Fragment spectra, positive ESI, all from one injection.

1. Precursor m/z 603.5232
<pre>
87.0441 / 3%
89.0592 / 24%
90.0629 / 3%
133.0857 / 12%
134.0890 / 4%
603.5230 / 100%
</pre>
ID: [M+K]+ of C36H72N2O2; a weak lead is N-[2-(hexadecanoylamino)ethyl]octadecanamide, CCCCCCCCCCCCCCCCCC(=O)NCCNC(=O)CCCCCCCCCCCCCCC or something close to it. Another ion of the same compound would help confirm this. Confidence 0.66. Elutes at 722 s.
Peaks:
- m/z 87.0441 C4H7O2+
- m/z 603.5230 C36H72KN2O2+ (precursor)

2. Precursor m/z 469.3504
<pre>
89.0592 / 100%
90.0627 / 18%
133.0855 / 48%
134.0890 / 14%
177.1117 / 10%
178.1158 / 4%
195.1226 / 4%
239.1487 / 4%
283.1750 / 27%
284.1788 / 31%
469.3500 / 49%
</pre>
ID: Best ion formula, uncertain: C25H50NaO6+. Confidence 0.53. Elutes at 723 s.
Peaks:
- m/z 195.1226 C8H19O5+
- m/z 239.1487 C10H23O6+
- m/z 469.3500 C25H50NaO6+ (precursor)

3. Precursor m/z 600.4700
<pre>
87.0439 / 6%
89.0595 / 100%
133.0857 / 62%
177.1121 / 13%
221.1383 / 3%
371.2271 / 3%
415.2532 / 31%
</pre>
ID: Likely Polidocanol, CCCCCCCCCCCCOCCOCCOCCOCCOCCOCCOCCOCCOCCO or a close isomer (C30H62O10, [M+NH4]+). Confidence 0.86. Elutes at 723 s.
Ranked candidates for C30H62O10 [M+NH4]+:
- 0.86 Polidocanol, CCCCCCCCCCCCOCCOCCOCCOCCOCCOCCOCCOCCOCCO
- 0.14 other
Peaks:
- m/z 87.0439 C4H7O2+
- m/z 89.0595 C4H9O2+
- m/z 133.0857 C6H13O3+
- m/z 177.1121 C8H17O4+
- m/z 415.2532 C18H39O10+

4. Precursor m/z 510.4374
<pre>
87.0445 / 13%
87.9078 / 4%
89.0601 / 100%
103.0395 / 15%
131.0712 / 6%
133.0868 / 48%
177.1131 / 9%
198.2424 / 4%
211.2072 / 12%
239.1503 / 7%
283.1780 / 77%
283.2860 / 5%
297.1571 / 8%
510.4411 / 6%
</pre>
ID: Likely formula C27H56O7 ([M+NH4]+, ion C27H60NO7+). This scan alone may not settle the call. Confidence 0.83. Elutes at 732 s.
Ranked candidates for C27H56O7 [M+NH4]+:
- 0.41 CCCCCCCCCCCCCCCOCCOCCOCCOCCOCCOCCO
- 0.59 other
Peaks:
- m/z 87.0445 C4H7O2+
- m/z 103.0395 C4H7O3+
- m/z 510.4411 C27H60NO7+ (precursor)

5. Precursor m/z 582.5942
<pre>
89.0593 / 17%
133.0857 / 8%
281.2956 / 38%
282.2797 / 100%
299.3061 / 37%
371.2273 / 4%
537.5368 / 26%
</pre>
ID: Best ion formula, uncertain: C36H76N3O2+. Confidence 0.58. Elutes at 732 s.
Ranked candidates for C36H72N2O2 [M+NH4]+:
- 0.16 N-[2-(hexadecanoylamino)ethyl]octadecanamide, CCCCCCCCCCCCCCCCCC(=O)NCCNC(=O)CCCCCCCCCCCCCCC
- 0.84 other
Peaks:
- m/z 281.2956 C18H37N2+
- m/z 282.2797 C18H36NO+
- m/z 299.3061 C18H39N2O+
- m/z 537.5368 C34H69N2O2+ loss of C2H7N

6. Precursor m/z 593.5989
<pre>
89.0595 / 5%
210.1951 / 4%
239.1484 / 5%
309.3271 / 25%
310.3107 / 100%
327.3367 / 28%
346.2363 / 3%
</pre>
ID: Likely CCCCCCCCCCCCCCCCCC(=O)NCCNC(=O)CCCCCCCCCCCCCCCCC or a close isomer (C38H76N2O2, [M+H]+). Confidence 0.74. Elutes at 733 s.
Ranked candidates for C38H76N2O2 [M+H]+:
- 0.74 CCCCCCCCCCCCCCCCCC(=O)NCCNC(=O)CCCCCCCCCCCCCCCCC
- 0.26 other
Peaks:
- m/z 309.3271 C20H41N2+
- m/z 310.3107 C20H40NO+
- m/z 327.3367 C20H43N2O+

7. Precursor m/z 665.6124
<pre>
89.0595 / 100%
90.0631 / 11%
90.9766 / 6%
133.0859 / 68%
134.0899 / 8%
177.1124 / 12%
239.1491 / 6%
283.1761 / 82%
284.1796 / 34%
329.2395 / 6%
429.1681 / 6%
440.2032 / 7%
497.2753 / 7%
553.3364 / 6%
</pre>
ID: Small ions: 133.0859 C6H13O3+, 89.0595 C4H9O2+. Elutes at 733 s.

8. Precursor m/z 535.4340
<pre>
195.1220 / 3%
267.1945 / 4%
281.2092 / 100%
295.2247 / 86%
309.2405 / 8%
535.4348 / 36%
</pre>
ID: Best ion formula, uncertain: C31H60NaO5+. Confidence 0.66. Elutes at 734 s.
Peaks:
- m/z 267.1945 C16H27O3+
- m/z 281.2092 C15H30NaO3+
- m/z 295.2247 C16H32NaO3+
- m/z 309.2405 C17H34NaO3+
- m/z 535.4348 C31H60NaO5+ (precursor)

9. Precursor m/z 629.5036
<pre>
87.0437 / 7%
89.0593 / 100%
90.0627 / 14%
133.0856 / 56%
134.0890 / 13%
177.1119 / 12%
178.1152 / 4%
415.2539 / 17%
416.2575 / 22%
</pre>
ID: Best ion formula, uncertain: C32H70NO10+. What was isolated is the M+1 isotope of that ion. Confidence 0.51. Elutes at 744 s.

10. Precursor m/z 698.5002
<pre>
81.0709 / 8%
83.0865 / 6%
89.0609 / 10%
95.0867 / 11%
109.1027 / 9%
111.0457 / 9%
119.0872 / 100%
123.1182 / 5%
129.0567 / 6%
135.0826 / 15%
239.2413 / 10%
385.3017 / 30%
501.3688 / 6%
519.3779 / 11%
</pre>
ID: Best ion formula, uncertain: C42H68NO7+. Some main peaks are unassigned, so the spectrum may be mixed. Elutes at 760 s.

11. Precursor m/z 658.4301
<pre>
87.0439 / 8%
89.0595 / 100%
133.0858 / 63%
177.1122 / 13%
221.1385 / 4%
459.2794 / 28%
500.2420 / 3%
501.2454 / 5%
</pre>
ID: Small ions: 133.0858 C6H13O3+, 89.0595 C4H9O2+, 87.0439 C4H7O2+. Formula candidates: C31H65NO11P+ (score 0.14, explains 94%). Elutes at 775 s.

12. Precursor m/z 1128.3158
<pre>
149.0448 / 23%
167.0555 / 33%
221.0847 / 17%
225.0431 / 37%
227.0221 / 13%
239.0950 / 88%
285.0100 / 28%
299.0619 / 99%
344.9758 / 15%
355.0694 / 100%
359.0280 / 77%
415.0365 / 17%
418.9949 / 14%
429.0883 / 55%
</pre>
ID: Likely siloxane background ion. Confidence 0.95. Elutes at 813 s.

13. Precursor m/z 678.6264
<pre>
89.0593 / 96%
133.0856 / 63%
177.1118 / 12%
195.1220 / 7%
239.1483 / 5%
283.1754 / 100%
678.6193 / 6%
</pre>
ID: Small ions: 133.0856 C6H13O3+, 89.0593 C4H9O2+. Elutes at 819 s.

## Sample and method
Species: Amycolatopsis japonicum
Acquired on: Orbitrap ID-X
Preparation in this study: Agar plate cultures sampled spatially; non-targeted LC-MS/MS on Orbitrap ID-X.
Setting: agar plate
Data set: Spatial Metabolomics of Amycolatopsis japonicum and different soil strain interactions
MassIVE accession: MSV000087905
